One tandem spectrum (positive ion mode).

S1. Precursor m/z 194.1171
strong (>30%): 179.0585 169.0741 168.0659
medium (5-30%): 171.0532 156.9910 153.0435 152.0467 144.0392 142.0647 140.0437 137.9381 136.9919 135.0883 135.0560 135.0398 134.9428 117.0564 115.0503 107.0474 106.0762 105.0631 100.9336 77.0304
Tentative composition C11H16NO2+. This spectrum alone may not be enough to confirm it. Some main peaks are unassigned, so the spectrum may be mixed. Retention 277 s.

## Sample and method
Organism or sample type: Pseudomonas aeruginosa
Instrument: maXis
Study design: Pseudomonas aeruginosa strains were grown as cultures with or without bicarbonate, and the agar medium was sampled at positions through its depth and width (3D sectioning) for metabolomics. The design compares several strains (PAO1, PA14, and two cystic fibrosis isolates) with and without bicarbonate, along with medium controls.
Treatment: no bicarbonate (control)
Strain: PA14
Project: Bicarbonate and Pseudomonas 3D
Repository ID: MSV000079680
